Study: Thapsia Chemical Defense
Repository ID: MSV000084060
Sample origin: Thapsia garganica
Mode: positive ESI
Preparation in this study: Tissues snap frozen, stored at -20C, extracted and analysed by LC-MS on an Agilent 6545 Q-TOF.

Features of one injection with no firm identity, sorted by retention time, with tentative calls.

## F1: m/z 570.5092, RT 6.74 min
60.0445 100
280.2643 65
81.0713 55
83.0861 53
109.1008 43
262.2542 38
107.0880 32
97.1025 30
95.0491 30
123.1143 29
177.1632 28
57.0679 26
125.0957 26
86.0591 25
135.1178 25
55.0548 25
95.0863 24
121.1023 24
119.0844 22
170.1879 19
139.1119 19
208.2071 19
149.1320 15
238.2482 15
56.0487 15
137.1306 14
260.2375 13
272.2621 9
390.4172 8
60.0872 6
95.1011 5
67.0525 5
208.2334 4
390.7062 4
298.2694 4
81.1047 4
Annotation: Tentative composition C34H68NO5+. Class: Glycerolipids. Confidence 0.75.
Annotated peaks: 280.2643 C18H34NO+; 262.2542 C18H32N+; 260.2375 C18H30N+; 177.1632 C13H21+; 149.1320 C11H17+; 139.1119 C9H15O+; 125.0957 C8H13O+; 119.0844 C9H11+; 109.1008 C8H13+; 95.0863 C7H11+; 95.0491 C6H7O+; 83.0861 C6H11+; 55.0548 C4H7+

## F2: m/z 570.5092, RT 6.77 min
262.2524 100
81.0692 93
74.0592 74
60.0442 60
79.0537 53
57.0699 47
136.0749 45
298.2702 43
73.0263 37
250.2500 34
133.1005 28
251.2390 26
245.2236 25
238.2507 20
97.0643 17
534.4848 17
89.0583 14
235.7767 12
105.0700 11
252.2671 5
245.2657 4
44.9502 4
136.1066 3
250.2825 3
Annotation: Tentative composition C34H68NO5+. Confidence 0.83.
Annotated peaks: 534.4848 C34H64NO3+ loss of 2 H2O; 262.2524 C18H32N+; 252.2671 C17H34N+; 238.2507 C16H32N+; 136.0749 C8H10NO+; 133.1005 C10H13+; 105.0700 C8H9+; 97.0643 C6H9O+; 81.0692 C6H9+; 79.0537 C6H7+; 74.0592 C3H8NO+; 60.0442 C2H6NO+; 57.0699 C4H9+

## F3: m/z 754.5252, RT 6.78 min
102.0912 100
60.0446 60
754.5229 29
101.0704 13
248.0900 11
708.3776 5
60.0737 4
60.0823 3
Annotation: Fragments with one fitting formula: 101.0704 C4H9N2O+, 60.0446 C2H6NO+.

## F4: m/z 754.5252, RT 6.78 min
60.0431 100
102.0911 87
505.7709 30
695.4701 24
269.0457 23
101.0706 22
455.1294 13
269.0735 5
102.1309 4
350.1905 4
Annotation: Fragments with one fitting formula: 101.0706 C4H9N2O+, 60.0431 C2H6NO+.

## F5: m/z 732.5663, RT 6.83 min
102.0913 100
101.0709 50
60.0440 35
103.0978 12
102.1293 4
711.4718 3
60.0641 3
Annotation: Fragments with one fitting formula: 103.0978 C3H11N4+, 101.0709 C4H9N2O+, 60.0440 C2H6NO+.

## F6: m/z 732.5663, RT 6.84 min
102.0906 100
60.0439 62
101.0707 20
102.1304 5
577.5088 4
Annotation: Fragments with one fitting formula: 101.0707 C4H9N2O+, 60.0439 C2H6NO+.

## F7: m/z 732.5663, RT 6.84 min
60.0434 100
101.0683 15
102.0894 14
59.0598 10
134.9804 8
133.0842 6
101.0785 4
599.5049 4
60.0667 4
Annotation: Fragments with one fitting formula: 60.0434 C2H6NO+, 59.0598 C2H7N2+.

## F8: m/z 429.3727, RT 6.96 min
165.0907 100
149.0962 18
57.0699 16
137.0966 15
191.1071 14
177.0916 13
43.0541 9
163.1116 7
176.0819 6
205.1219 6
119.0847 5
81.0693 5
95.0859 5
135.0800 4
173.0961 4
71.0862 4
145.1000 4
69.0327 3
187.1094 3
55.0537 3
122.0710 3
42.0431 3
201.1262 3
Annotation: Tentative composition C29H49O2+. Class: Prenol lipids. Confidence 0.88.
Candidates for C29H48O2 [M+H]+, with the chance of each: Cc1c(C)c2c(c(C)c1O)C=CC(C)(CCCC(C)CCCC(C)CCCC(C)C)O2: 0.30; Cc1c(C)c2c(c(C)c1O)CCC(C)(CCCC(C)CCCC(C)CCC1CC1C)O2: 0.03; other: 0.67
Annotated peaks: 205.1219 C13H17O2+; 191.1071 C12H15O2+; 177.0916 C11H13O2+; 165.0907 C10H13O2+; 163.1116 C11H15O+; 149.0962 C10H13O+; 137.0966 C9H13O+; 119.0847 C9H11+; 95.0859 C7H11+; 81.0693 C6H9+; 57.0699 C4H9+; 43.0541 C3H7+

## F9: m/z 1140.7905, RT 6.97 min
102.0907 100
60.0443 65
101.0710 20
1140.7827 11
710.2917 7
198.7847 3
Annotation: Fragments with one fitting formula: 101.0710 C4H9N2O+, 60.0443 C2H6NO+.

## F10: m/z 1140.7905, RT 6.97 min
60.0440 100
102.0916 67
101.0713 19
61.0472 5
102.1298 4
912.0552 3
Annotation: Fragments with one fitting formula: 102.0916 C5H12NO+, 101.0713 C4H9N2O+, 60.0440 C2H6NO+.

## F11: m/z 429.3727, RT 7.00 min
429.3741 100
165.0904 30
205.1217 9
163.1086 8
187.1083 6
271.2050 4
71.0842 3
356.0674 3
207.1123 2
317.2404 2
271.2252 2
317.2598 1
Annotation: Tentative composition C29H49O2+. Class: Prenol lipids. A better scan would help confirm this. Confidence 0.88.
Candidates for C29H48O2 [M+H]+, with the chance of each: Cc1c(C)c2c(c(C)c1O)CCC(C)(C=CCC(C)CCCC(C)CCCC(C)C)O2: 0.28; Cc1c(C)c2c(c(C)c1O)CCC(C)(CCCC(C)CCCC(C)CCC1CC1C)O2: 0.03; C=C(C)C(CCC(C)CCCC(C)C)CCC1(C)CCc2c(C)c(O)c(C)c(C)c2O1: 0.03; other: 0.66
Annotated peaks: 429.3741 precursor; 271.2050 C19H27O+; 205.1217 C13H17O2+; 165.0904 C10H13O2+; 71.0842 C5H11+

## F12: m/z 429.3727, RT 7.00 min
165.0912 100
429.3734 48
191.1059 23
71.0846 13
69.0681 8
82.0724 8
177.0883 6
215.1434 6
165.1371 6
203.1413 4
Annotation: Likely formula C29H48O2 ([M+H]+, ion C29H49O2+). Class: Prenol lipids. Confidence 0.72.
Candidates for C29H48O2 [M+H]+, with the chance of each: Cc1c(C)c2c(c(C)c1O)CCC(C)(C=CCC(C)CCCC(C)CCCC(C)C)O2: 0.30; Cc1c(C)c2c(c(C)c1O)CCC(C)(CCCC(C)CCCC(C)CCC1CC1C)O2: 0.04; C=C(C)C(CCC(C)CCCC(C)C)CCC1(C)CCc2c(C)c(O)c(C)c(C)c2O1: 0.04; other: 0.62
Annotated peaks: 429.3734 precursor; 215.1434 C15H19O+; 203.1413 C14H19O+; 191.1059 C12H15O2+; 165.0912 C10H13O2+; 71.0846 C5H11+

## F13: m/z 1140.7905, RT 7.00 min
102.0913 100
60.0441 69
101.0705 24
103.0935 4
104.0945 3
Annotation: Fragments with one fitting formula: 101.0705 C4H9N2O+, 60.0441 C2H6NO+.

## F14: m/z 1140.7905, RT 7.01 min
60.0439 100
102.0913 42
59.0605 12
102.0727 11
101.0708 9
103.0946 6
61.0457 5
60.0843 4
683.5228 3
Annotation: Fragments with one fitting formula: 101.0708 C4H9N2O+, 60.0439 C2H6NO+, 59.0605 C2H7N2+.

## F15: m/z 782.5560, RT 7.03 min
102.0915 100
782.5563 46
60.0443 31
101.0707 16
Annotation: Fragments with one fitting formula: 101.0707 C4H9N2O+, 60.0443 C2H6NO+.

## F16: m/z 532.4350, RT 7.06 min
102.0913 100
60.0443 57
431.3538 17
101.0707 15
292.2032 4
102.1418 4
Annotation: Fragments with one fitting formula: 101.0707 C4H9N2O+, 60.0443 C2H6NO+.
